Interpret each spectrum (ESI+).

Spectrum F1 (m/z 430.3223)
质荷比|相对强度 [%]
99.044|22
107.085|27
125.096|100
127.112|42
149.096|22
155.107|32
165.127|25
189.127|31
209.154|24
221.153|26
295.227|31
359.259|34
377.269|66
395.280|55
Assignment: Small ions: 165.127 C11H17O+, 155.107 C9H15O2+, 149.096 C10H13O+, 127.112 C8H15O+, 125.096 C8H13O+, 107.085 C8H11+, 99.044 C5H7O2+. It comes off at 277 s.

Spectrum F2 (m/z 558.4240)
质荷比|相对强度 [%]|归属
81.070|4|C6H9+
95.049|4|C6H7O+
99.044|4|
99.080|6|C6H11O+
107.086|8|C8H11+
115.075|12|C6H11O2+
117.091|100|C6H13O2+
125.096|8|C8H13O+
133.101|4|C10H13+
143.107|5|C8H15O2+
149.096|5|C10H13O+
175.133|36|C9H19O3+
233.174|15|C12H25O4+
541.391|6|
Assignment: [M+NH4]+ of C27H56O10, probably PPG (9), CC(O)COC(C)COC(C)COC(C)COC(C)COC(C)COC(C)COC(C)COC(C)CO. Estimated probability 0.80. It comes off at 278 s.
Structure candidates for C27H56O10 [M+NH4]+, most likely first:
PPG (9), CC(O)COC(C)COC(C)COC(C)COC(C)COC(C)COC(C)COC(C)COC(C)CO (80%)
not listed (20%)

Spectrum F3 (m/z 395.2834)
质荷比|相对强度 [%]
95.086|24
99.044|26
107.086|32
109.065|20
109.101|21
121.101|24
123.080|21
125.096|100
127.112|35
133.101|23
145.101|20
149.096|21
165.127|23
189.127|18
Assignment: Small ions: 165.127 C11H17O+, 149.096 C10H13O+, 145.101 C11H13+, 133.101 C10H13+, 127.112 C8H15O+, 125.096 C8H13O+, 123.080 C8H11O+, 121.101 C9H13+, 109.101 C8H13+, 109.065 C7H9O+, 107.086 C8H11+, 99.044 C5H7O2+, 95.086 C7H11+. It comes off at 280 s.

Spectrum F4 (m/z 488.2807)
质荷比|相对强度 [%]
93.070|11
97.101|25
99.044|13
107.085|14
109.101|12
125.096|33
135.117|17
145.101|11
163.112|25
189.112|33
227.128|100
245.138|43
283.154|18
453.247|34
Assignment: Small ions: 163.112 C11H15O+, 145.101 C11H13+, 135.117 C10H15+, 125.096 C8H13O+, 109.101 C8H13+, 107.085 C8H11+, 99.044 C5H7O2+, 97.101 C7H13+, 93.070 C7H9+. It comes off at 282 s.

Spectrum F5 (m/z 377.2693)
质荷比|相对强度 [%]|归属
93.070|50|C7H9+
95.086|50|C7H11+
107.086|76|C8H11+
121.101|46|C9H13+
123.081|46|C8H11O+
125.096|62|C8H13O+
127.112|100|C8H15O+
133.101|48|C10H13+
147.117|49|C11H15+
149.096|45|C10H13O+
155.106|52|C9H15O2+
173.132|54|C13H17+
189.127|55|C13H17O+
209.154|51|C13H21O2+
Assignment: Tentative composition C23H37O4+. This scan alone may not settle the call. Estimated probability 0.77. It comes off at 286 s.

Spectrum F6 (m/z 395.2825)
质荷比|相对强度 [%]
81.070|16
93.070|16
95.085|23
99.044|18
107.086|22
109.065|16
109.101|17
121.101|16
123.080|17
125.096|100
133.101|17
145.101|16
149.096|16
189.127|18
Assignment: Formula candidates: C20H43O5S+, score 0.59. The first would be C20H42O5S as [M+H]+. Assuming C20H43O5S+: peaks explained: 189.127 C13H17O+, 149.096 C10H13O+, 145.101 C11H13+, 133.101 C10H13+, 125.096 C8H13O+, 123.080 C8H11O+, 121.101 C9H13+, 109.101 C8H13+, 109.065 C7H9O+, 107.086 C8H11+, 99.044 C5H7O2+, 95.085 C7H11+, 93.070 C7H9+, 81.070 C6H9+. It comes off at 296 s.

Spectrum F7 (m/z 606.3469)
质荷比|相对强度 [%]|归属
83.086|30|C6H11+
97.101|41|C7H13+
125.096|63|C8H13O+
153.091|19|C9H13O2+
175.096|23|C8H15O4+
189.112|51|C9H17O4+
213.112|40|C11H17O4+
227.128|100|C12H19O4+
383.206|35|C20H31O7+
397.221|18|C21H33O7+
401.216|45|C20H33O8+
415.231|18|C21H35O8+
553.298|23|
571.310|21|C29H47O11+
Assignment: Tentative composition C29H52NO12+. It comes off at 303 s.

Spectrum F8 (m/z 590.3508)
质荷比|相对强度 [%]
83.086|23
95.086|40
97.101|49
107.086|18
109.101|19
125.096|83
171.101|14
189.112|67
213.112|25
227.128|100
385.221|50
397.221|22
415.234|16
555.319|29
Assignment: Small ions: 171.101 C9H15O3+, 125.096 C8H13O+, 109.101 C8H13+, 107.086 C8H11+, 97.101 C7H13+, 95.086 C7H11+, 83.086 C6H11+. It comes off at 320 s.

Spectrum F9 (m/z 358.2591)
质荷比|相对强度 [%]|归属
121.064|26|C8H9O+
121.101|7|C9H13+
133.101|7|C10H13+
149.096|100|C10H13O+
150.148|6|
207.138|19|
Assignment: Tentative composition C19H36NO5+. Another ion of the same compound would help confirm this. Estimated probability 0.83. It comes off at 321 s.

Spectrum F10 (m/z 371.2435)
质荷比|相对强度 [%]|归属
79.054|21|C6H7+
81.070|21|C6H9+
83.086|40|C6H11+
93.070|15|C7H9+
95.085|17|C7H11+
97.101|94|C7H13+
107.085|32|C8H11+
109.101|52|C8H13+
125.096|100|C8H13O+
127.112|34|C8H15O+
135.080|14|C9H11O+
189.112|40|C9H17O4+
227.128|16|C12H19O4+
371.245|71|C20H35O6+ precursor
Assignment: C20H35O6+; most likely C20H34O6 as [M+H]+. No structure assigned. Estimated probability 0.81. It comes off at 324 s.

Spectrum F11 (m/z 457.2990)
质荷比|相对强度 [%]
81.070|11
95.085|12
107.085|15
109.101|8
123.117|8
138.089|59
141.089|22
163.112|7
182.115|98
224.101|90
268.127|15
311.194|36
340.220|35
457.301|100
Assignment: Small ions: 163.112 C11H15O+, 123.117 C9H15+, 109.101 C8H13+, 107.085 C8H11+, 95.085 C7H11+, 81.070 C6H9+. It comes off at 326 s.

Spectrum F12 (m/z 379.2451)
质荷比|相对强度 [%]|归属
81.070|7|C6H9+
93.070|16|C7H9+
95.085|15|C7H11+
107.085|12|C8H11+
109.101|12|C8H13+
119.085|7|C9H11+
121.101|9|C9H13+
125.096|28|C8H13O+
133.101|7|C10H13+
135.116|8|C10H15+
145.101|8|C11H13+
149.132|8|C11H17+
209.117|9|C12H17O3+
379.246|100|C20H36NaO5+ precursor
Assignment: Tentative composition C20H36NaO5+. Another ion of the same compound would help confirm this. Estimated probability 0.62. It comes off at 330 s.

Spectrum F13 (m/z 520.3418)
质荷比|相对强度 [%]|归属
86.096|15|C5H12N+
89.059|2|
97.065|2|
98.984|2|
105.034|3|
109.102|2|
125.000|7|C2H6O4P+
149.060|11|C9H9O2+
184.073|100|C5H15NO4P+
196.031|2|
269.737|2|
297.337|2|
394.763|2|
Assignment: Likely the lipid LPC 18:2 (C26H50NO7P, [M+H]+). Estimated probability 0.81. It comes off at 332 s.

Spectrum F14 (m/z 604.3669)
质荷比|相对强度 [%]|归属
97.101|51|C7H13+
107.085|17|C8H11+
109.101|31|C8H13+
125.096|72|C8H13O+
153.091|11|C9H13O2+
171.102|14|C9H15O3+
189.112|69|C9H17O4+
227.128|100|C12H19O4+
381.227|11|C21H33O6+
397.222|33|C21H33O7+
399.238|60|C21H35O7+
415.233|23|C21H35O8+
551.320|13|C30H47O9+
569.332|31|C30H49O10+
Assignment: Tentative composition C30H54NO11+. It comes off at 332 s.

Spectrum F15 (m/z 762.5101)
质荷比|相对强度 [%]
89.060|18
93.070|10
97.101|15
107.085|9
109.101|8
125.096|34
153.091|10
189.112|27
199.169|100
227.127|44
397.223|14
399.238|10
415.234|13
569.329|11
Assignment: Small ions: 125.096 C8H13O+, 109.101 C8H13+, 107.085 C8H11+, 97.101 C7H13+, 93.070 C7H9+, 89.060 C4H9O2+. It comes off at 336 s.

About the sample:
Species named by the depositors: Homo sapiens
MS platform: Q Exactive
Study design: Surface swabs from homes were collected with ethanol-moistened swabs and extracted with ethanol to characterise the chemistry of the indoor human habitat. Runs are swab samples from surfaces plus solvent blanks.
Material: surface swab
Setting: house
Extract: ethanol
Study: Homechem LCMS data
Keywords: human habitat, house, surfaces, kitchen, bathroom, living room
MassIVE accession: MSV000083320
